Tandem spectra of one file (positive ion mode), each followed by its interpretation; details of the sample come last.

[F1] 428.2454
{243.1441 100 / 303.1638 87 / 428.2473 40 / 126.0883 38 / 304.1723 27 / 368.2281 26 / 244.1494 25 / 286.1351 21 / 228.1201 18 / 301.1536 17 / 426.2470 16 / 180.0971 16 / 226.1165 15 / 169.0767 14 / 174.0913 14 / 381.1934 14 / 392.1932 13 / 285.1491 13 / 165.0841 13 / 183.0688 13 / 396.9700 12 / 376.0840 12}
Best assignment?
Losses from the precursor: C2H4O2 to 368.2281. No confident formula. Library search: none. RT 6.7 min.

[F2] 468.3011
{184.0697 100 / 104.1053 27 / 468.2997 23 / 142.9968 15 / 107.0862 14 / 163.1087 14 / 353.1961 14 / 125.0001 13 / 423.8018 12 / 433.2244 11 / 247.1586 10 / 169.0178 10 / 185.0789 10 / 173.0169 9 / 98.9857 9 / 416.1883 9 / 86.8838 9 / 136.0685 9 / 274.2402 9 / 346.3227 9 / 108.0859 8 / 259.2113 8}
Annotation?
By mass alone: 142.9968 C5H3O5+, 107.0862 C8H11+, 104.1053 C5H14NO+. No confident formula. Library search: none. RT 8.2 min.

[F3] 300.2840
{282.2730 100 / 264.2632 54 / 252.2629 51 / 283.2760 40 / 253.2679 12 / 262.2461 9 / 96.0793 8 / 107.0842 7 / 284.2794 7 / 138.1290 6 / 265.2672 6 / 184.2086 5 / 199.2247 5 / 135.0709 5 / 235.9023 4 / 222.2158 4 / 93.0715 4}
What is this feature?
Losses from the precursor: H2O to 282.2730, 2 H2O to 264.2632. No confident formula. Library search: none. RT 8.4 min.

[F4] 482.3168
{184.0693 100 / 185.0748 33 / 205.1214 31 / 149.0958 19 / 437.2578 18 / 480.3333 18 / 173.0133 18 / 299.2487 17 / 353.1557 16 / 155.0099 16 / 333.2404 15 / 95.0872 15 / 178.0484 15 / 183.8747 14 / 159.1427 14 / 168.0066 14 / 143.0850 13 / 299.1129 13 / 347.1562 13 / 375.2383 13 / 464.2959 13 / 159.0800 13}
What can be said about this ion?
Losses from the precursor: C2H7N to 437.2578. By mass alone: 95.0872 C7H11+. No confident formula. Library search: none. RT 8.7 min.

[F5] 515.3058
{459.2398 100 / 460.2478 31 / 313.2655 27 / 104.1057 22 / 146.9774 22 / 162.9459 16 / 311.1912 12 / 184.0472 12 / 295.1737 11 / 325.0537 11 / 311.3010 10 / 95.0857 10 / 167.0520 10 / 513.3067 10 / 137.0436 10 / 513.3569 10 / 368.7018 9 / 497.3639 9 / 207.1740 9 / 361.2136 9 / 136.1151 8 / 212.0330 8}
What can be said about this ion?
Losses from the precursor: C4H8 to 459.2398. By mass alone: 104.1057 C5H14NO+. No confident formula. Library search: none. RT 9.2 min.

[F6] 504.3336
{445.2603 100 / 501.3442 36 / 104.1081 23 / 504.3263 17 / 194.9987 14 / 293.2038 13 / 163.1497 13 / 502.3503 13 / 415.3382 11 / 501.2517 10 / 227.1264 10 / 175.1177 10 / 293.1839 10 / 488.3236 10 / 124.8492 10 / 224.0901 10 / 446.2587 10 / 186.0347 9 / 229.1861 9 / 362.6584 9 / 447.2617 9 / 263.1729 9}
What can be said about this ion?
Losses from the precursor: C3H9N to 445.2603. By mass alone: 163.1497 C12H19+, 104.1081 C5H14NO+. No confident formula. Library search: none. RT 9.4 min.

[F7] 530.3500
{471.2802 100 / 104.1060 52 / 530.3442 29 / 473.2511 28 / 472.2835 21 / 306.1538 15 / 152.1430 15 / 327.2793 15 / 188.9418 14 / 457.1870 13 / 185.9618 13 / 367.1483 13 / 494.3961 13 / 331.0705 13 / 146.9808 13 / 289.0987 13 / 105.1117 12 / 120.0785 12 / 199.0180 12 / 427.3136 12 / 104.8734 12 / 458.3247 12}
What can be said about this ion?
Losses from the precursor: C3H9N to 471.2802. By mass alone: 104.1060 C5H14NO+. No confident formula. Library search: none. RT 9.6 min.

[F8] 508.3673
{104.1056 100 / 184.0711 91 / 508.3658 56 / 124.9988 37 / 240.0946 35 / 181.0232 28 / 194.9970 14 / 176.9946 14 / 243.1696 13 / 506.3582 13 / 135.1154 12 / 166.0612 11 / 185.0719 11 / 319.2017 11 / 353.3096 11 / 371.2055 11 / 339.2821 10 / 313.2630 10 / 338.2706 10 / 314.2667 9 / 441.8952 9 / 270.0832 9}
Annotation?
By mass alone: 104.1056 C5H14NO+. No confident formula. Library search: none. RT 9.9 min.

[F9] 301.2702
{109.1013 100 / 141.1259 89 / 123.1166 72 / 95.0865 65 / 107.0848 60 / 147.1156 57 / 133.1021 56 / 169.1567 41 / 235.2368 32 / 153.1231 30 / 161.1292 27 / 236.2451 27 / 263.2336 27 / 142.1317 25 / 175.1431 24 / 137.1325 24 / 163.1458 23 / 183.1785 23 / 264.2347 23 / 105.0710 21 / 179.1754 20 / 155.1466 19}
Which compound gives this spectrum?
By mass alone: 95.0865 C7H11+. Candidate ion formulas, none certain: C18H37O3+ (54% of fragment height). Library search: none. RT 10.6 min.

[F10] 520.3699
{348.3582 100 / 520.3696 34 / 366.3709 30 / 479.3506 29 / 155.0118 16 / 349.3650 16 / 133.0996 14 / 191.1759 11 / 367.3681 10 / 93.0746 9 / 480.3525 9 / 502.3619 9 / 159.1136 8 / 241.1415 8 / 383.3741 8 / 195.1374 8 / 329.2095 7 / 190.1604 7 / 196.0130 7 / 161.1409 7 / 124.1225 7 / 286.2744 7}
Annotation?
Tentative composition C27H55NO6P+. This scan alone may not settle the call. RT 11.5 min.

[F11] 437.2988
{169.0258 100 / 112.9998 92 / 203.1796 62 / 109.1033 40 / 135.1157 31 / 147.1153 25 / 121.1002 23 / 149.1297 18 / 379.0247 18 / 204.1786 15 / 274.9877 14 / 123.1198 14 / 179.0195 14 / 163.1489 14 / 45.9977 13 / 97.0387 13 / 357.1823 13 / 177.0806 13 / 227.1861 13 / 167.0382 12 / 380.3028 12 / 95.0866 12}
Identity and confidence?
By mass alone: 163.1489 C12H19+, 95.0866 C7H11+. No confident formula. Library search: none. RT 12.7 min.

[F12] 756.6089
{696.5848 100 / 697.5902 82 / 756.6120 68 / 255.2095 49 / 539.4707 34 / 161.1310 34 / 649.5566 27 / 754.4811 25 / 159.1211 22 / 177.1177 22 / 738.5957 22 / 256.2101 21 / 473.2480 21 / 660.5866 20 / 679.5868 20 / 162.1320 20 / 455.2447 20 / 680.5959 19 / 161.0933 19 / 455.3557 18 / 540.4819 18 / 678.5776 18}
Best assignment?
Losses from the precursor: H2O to 738.5957, C2H4O2 to 696.5848. No confident formula. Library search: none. RT 12.7 min.

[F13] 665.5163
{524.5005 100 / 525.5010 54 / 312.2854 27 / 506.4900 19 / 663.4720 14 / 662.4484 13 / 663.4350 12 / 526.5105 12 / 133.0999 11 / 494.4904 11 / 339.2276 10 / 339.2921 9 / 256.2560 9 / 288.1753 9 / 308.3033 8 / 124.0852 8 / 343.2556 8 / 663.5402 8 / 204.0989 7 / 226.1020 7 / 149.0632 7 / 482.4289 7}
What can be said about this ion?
Losses from the precursor: C2H8NO4P to 524.5005. No confident formula. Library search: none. RT 12.9 min.

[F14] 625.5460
{115.0861 100 = C5H11N2O+ / 365.3147 90 = C22H41N2O2+ / 625.5508 56 = precursor / 383.3226 49 = C22H43N2O3+ / 264.2672 48 = C18H34N+ / 538.5157 36 = C34H68NO3+ / 366.2986 36 = C22H40NO3+ / 401.3391 34 = C22H45N2O4+ / 622.0071 34 / 623.0275 31 / 133.0940 30 / 265.2685 29 / 138.0546 27 = C7H8NO2+ / 284.2950 27 = C18H38NO+ / 116.0895 26 / 541.0004 25 / 347.3008 24 / 116.0701 23 = C5H10NO2+ / 340.3463 23 / 168.0649 22 = C8H10NO3+ / 607.5193 22 / 121.0979 21 = C4H13N2O2+}
What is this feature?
[M+H]+ of C37H72N2O5; a weak lead is NAOrn 15:0/17:0, CCCCCCCCCCCCCCC(=O)OC(CCCCCCCC)CCCCCCCC(=O)NC(CCCN)C(=O)O or something close to it. This scan alone may not settle the call. Estimated probability 0.63. RT 13.2 min.
Candidates for C37H72N2O5 [M+H]+, with the chance of each: 0.22 Ornithine-containing lipid, CC(C)CCCCCCCCCCCC(=O)OC(CCCCCCCCCCCC(C)C)CC(=O)NC(CCCN)C(=O)O; 0.03 NAOrn 15:0/17:0, CCCCCCCCCCCCCCC(=O)OC(CCCCCCCC)CCCCCCCC(=O)NC(CCCN)C(=O)O; 0.03 5-amino-2-(7-docosanoyloxydecanoylamino)pentanoic acid, CCCCCCCCCCCCCCCCCCCCCC(=O)OC(CCC)CCCCCC(=O)NC(CCCN)C(=O)O; 0.03 5-amino-2-(9-undecanoyloxyhenicosanoylamino)pentanoic acid, CCCCCCCCCCCCC(CCCCCCCC(=O)NC(CCCN)C(=O)O)OC(=O)CCCCCCCCCC; 0.69 other

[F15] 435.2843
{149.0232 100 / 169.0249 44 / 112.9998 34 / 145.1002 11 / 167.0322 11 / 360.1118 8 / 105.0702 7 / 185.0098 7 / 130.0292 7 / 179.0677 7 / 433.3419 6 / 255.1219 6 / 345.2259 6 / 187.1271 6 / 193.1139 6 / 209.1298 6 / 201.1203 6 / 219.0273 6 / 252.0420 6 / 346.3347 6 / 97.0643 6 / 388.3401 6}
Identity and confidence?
Candidate ion formulas, none certain: C24H39N2O5+ (74% of fragment height). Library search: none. RT 13.5 min.

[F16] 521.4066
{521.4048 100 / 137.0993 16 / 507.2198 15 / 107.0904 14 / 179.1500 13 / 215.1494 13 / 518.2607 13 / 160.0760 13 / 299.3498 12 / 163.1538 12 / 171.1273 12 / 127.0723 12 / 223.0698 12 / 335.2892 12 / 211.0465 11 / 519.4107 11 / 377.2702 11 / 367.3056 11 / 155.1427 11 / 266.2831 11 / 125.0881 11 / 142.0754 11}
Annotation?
Ion formula C32H54N2NaO2+; adduct and structure open. Another ion of the same compound would help confirm this. RT 13.8 min.

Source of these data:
Organism: Homo sapiens
Instrument: maXis
Study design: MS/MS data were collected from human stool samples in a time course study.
Method: maXis instrument, MS/MS
Material: stool
Dataset: Human Stool Study from Human Stool
Keywords: Human, Time Course, Stool
